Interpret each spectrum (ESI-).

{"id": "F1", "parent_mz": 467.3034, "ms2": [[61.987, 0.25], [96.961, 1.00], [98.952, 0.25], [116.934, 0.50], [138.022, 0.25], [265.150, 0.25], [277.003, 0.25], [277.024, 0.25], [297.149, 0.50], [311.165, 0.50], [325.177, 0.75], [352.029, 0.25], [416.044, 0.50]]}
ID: Best ion formula, uncertain: C27H45O4S-. The selected precursor is its M+2 isotope peak. RT 27 s.

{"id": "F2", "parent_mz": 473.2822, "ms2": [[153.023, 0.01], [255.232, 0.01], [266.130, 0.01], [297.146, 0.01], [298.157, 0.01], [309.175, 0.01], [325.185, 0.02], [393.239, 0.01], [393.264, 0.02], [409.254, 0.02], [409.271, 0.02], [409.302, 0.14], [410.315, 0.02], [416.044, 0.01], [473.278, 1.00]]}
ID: Best ion formula, uncertain: C28H42O4P-. RT 27 s.

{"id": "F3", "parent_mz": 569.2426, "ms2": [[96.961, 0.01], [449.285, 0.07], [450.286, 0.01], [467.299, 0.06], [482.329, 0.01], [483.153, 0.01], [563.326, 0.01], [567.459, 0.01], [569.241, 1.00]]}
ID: Formula candidates: C28H43O8P2- (score 0.40, explains 69%). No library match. RT 28 s.

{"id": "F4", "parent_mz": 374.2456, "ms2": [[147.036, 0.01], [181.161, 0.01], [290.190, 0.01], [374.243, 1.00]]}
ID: Best ion formula, uncertain: C21H32N3O3-. This scan alone may not settle the call. RT 29 s.

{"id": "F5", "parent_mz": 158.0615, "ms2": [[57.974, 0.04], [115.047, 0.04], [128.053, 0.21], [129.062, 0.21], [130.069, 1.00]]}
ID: Ion C10H8NO-, likely [M-H]- of C10H9NO; structure open. RT 30 s.

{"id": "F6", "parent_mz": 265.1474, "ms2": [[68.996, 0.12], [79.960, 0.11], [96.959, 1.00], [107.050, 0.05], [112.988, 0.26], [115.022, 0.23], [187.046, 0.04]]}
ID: Likely Dodecyl sulfate, CCCCCCCCCCCCOS(=O)(=O)O or a close isomer (C12H26O4S, [M-H]-). RT 30 s.
Possible structures for C12H26O4S [M-H]- (probability): Dodecyl sulfate, CCCCCCCCCCCCOS(=O)(=O)O 0.70; none of these 0.30
Peak formulas, by exact mass: 96.959: HO4S-; 107.050: C7H7O-; 115.022: C5H7OS-

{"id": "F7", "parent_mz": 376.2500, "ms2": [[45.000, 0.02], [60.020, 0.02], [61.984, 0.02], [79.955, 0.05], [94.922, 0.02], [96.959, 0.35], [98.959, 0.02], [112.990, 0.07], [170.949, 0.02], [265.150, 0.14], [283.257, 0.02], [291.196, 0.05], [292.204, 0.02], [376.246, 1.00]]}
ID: Formula candidates: C19H38NO4S- (score 0.20, explains 41%). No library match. RT 30 s.

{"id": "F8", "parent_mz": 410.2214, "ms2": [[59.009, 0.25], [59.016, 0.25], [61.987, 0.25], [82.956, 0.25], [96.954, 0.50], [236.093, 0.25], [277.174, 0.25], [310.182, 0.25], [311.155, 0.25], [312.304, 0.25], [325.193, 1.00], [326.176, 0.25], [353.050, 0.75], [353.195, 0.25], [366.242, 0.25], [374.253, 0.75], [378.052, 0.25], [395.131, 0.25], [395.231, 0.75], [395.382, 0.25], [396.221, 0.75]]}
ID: Best ion formula, uncertain: C21H33ClN3O3-. This ion alone may not settle the call. RT 31 s.

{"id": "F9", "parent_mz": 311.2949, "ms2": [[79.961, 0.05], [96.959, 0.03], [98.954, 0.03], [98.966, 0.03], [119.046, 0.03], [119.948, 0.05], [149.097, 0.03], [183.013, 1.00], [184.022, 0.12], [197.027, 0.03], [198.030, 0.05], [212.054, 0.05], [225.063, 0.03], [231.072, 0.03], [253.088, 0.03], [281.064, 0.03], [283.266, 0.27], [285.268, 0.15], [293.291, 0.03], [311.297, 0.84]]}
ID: Best ion formula, uncertain: C20H39O2-. This scan alone may not settle the call. RT 31 s.

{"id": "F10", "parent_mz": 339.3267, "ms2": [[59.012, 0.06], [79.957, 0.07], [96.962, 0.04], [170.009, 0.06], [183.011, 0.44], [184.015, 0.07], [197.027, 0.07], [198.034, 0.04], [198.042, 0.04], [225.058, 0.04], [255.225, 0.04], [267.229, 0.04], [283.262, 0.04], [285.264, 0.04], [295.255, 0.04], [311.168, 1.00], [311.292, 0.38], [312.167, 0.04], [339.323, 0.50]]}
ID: Best ion formula, uncertain: C22H43O2-. This scan alone may not settle the call. The spectrum may be mixed. RT 31 s.

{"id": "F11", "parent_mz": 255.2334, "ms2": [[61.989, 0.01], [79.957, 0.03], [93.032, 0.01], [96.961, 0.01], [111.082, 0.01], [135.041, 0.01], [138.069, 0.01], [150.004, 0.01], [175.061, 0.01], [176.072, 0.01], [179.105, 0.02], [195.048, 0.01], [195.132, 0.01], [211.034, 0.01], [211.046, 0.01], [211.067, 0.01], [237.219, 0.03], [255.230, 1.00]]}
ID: Best ion formula, uncertain: C16H31O2-. Possibly formed in the source. RT 32 s.

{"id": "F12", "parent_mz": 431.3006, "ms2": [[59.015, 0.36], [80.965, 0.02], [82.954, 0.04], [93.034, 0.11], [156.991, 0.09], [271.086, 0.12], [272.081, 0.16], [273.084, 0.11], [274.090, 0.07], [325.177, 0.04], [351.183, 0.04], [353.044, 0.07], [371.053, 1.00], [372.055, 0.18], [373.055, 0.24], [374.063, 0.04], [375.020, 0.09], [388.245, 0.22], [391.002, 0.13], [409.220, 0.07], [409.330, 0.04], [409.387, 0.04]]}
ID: The ion is C23H43O7-. This scan alone may not settle the call. Much of the strong signal is not assigned to this ion. The spectrum may be mixed. RT 33 s.

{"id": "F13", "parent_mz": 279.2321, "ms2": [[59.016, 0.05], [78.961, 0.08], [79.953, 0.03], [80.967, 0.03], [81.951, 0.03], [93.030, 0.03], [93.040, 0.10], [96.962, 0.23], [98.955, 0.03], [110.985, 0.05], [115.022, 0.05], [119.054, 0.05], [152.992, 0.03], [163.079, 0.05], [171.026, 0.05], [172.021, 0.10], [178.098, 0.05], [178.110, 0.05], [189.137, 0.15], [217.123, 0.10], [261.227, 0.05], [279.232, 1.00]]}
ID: Best ion formula, uncertain: C18H31O2-. This scan alone may not settle the call. RT 33 s.

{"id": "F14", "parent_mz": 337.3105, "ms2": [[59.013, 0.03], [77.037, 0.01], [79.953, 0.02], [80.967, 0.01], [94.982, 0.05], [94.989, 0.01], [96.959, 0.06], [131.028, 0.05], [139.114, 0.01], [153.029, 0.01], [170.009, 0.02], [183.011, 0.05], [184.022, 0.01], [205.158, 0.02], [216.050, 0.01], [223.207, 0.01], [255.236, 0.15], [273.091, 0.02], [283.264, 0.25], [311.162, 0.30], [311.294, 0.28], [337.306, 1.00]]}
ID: Small ions: 59.013 C2H3O2-. No formula scored well. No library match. RT 33 s.

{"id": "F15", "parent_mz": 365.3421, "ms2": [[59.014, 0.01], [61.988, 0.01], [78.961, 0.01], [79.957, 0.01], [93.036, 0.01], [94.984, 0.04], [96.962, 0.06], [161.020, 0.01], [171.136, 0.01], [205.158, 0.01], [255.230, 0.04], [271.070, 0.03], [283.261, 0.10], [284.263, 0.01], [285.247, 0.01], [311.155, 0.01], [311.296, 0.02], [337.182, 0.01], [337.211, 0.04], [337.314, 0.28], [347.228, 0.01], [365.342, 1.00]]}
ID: Best ion formula, uncertain: C24H45O2-. This scan alone may not settle the call. RT 33 s.

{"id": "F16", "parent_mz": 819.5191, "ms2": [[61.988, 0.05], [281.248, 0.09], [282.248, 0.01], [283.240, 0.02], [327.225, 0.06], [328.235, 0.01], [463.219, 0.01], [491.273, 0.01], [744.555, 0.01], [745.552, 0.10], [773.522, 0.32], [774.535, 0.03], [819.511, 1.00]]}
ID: Best ion formula, uncertain: C46H76O10P-. This spectrum alone may not be enough to confirm it. RT 34 s.

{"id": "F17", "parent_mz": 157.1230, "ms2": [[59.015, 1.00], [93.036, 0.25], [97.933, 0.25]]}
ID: Ion C9H17O2-, likely [M-H]- of C9H18O2; structure open. RT 36 s.
Peak formulas, by exact mass: 59.015: C2H3O2- (C7H14 lost)

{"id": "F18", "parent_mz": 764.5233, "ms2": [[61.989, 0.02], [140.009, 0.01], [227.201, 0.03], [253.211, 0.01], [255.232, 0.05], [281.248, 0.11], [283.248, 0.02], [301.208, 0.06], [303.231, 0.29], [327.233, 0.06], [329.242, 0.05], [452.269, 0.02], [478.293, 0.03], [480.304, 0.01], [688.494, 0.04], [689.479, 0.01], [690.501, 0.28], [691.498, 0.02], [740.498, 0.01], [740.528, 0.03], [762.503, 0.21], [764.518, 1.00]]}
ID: A weak lead: PE 38:5, C43H76NO8P, [M-H]-. This scan alone may not settle the call. RT 36 s.
Peak formulas, by exact mass: 227.201: C14H27O2-; 255.232: C16H31O2-; 281.248: C18H33O2-; 303.231: C20H31O2-; 327.233: C22H31O2-; 478.293: C23H45NO7P-; 688.494: C37H71NO8P- (C6H4 lost); 764.518: C43H75NO8P- precursor

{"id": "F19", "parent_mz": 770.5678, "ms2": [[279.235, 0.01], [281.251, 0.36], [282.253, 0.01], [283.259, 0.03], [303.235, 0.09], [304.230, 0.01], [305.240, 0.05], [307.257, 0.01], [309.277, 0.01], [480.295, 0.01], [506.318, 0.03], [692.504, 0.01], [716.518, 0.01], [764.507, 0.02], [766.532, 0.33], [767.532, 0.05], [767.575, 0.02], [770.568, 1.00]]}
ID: Best ion formula, uncertain: C43H81NO8P-. RT 36 s.

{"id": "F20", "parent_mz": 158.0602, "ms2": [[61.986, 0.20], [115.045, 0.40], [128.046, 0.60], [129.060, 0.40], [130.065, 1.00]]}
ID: The ion is C10H8NO-. Much of the strong signal is not assigned to this ion. The spectrum may be mixed. RT 36 s.

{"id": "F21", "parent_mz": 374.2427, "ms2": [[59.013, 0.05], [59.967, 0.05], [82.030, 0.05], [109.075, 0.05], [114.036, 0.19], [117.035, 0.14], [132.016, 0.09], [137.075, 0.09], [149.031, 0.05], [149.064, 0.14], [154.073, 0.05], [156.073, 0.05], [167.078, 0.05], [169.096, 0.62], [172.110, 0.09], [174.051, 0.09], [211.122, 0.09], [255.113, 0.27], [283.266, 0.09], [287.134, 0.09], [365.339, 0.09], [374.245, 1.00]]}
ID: Best ion formula, uncertain: C19H37NO4P-. Possibly formed in the source. RT 38 s.

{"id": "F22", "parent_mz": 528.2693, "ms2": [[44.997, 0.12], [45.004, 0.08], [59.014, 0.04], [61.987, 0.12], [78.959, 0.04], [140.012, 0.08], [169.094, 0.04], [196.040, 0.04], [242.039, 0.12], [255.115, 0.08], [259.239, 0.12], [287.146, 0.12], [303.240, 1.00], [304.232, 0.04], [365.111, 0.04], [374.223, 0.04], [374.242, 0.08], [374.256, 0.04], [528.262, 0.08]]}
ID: Best ion formula, uncertain: C26H43NO8P-. This scan alone may not settle the call. RT 38 s.
Peak formulas, by exact mass: 44.997: CHO2-; 140.012: C2H7NO4P-; 374.242: C19H37NO4P-

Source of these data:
Organism or sample type: Homo sapiens
Mass spectrometer: ABI Sciex 6600 TripleTOF
Material: Cultured cells
Strain: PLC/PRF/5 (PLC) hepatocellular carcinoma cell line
Genotype: circLARP2 knockout
Sample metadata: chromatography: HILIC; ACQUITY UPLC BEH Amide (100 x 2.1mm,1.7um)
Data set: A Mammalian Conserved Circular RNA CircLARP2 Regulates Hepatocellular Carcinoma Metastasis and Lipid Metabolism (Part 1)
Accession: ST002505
